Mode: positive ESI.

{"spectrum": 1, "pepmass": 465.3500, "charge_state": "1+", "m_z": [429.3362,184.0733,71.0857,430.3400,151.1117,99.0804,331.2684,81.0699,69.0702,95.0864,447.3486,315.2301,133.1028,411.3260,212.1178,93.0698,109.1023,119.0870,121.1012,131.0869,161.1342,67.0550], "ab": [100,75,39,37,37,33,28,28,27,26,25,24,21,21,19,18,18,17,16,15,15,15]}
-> Fragments with one fitting formula: 121.1012 C9H13+, 95.0864 C7H11+, 93.0698 C7H9+, 81.0699 C6H9+, 71.0857 C5H11+, 69.0702 C5H9+, 67.0550 C5H7+. No formula scored well. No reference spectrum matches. RT = 312 s

{"spectrum": 2, "pepmass": 796.4900, "charge_state": "1+", "m_z": [184.0734,104.1069,86.0964,459.2477,185.0772,518.3220,124.9997,146.9817,60.0812,519.3238,460.2533], "ab": [100,23,14,6,5,5,4,3,3,2,2], "label": ["","C5H14NO+","C5H12N+","","","","","","","",""]}
-> Tentative composition C44H72NNaO8P+. Class: Glycerophospholipids. RT = 306 s

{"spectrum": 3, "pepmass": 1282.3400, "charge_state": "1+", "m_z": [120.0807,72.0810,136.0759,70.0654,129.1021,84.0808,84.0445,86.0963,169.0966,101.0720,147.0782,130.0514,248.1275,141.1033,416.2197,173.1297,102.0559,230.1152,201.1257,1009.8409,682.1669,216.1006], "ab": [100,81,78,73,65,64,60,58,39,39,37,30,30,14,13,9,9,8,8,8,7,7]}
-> Fragments with one fitting formula: 120.0807 C8H10N+, 102.0559 C4H8NO2+, 86.0963 C5H12N+, 84.0808 C5H10N+, 84.0445 C4H6NO+, 72.0810 C4H10N+, 70.0654 C4H8N+. Often a marker: 120.0807 (phenylalanine immonium), 86.0963 (leucine or isoleucine immonium), 84.0808 (lysine or pipecolate immonium); isomers are possible. No formula scored well. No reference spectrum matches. RT = 270 s

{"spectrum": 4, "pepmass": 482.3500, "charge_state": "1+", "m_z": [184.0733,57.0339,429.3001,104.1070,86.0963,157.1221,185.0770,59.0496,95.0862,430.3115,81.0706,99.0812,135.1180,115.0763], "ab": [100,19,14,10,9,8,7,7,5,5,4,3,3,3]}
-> Fragments with one fitting formula: 104.1070 C5H14NO+, 86.0963 C5H12N+, 59.0496 C3H7O+, 57.0339 C3H5O+. No formula scored well. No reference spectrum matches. RT = 293 s

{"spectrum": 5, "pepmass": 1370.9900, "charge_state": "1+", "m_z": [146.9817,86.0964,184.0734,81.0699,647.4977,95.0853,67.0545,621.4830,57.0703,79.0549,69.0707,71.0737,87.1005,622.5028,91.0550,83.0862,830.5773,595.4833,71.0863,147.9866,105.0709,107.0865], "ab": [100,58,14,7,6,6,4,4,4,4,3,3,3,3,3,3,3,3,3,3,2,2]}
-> Fragments with one fitting formula: 95.0853 C7H11+, 86.0964 C5H12N+, 81.0699 C6H9+. No formula scored well. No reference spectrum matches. RT = 344 s

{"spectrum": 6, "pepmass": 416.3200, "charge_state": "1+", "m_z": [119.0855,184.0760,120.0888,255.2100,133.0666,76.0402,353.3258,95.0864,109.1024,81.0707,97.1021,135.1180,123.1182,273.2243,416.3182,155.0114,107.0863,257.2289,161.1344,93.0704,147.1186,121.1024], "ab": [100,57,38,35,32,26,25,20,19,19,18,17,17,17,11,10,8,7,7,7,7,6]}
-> Fragments with one fitting formula: 119.0855 C9H11+, 107.0863 C8H11+, 97.1021 C7H13+, 95.0864 C7H11+, 93.0704 C7H9+, 81.0707 C6H9+, 76.0402 C2H6NO2+. No formula scored well. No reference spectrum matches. RT = 300 s

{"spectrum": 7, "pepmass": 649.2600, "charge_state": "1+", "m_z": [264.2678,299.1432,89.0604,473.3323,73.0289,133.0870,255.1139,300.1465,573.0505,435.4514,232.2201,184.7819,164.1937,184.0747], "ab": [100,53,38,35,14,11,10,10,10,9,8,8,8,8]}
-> Fragments with one fitting formula: 89.0604 C4H9O2+, 73.0289 C3H5O2+. Often a marker: 89.0604 (polyethylene glycol unit); isomers are possible. No formula scored well. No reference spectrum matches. RT = 253 s

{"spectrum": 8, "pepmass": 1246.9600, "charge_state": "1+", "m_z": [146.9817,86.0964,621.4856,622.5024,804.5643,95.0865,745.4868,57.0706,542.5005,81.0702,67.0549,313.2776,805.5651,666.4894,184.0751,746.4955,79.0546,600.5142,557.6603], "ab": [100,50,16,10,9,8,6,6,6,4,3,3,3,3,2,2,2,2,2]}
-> Fragments with one fitting formula: 95.0865 C7H11+, 86.0964 C5H12N+, 57.0706 C4H9+. No formula scored well. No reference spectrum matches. RT = 349 s

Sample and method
Organism or sample type: Homo sapiens
Acquired on: Q Exactive
Preparation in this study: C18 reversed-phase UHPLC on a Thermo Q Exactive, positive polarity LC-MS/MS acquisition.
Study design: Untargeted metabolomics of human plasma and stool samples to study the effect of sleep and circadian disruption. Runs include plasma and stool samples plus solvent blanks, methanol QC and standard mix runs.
Method: C18 RP-UHPLC, positive mode, Q Exactive
Material: blood plasma
Data set: ONR HumanStudy
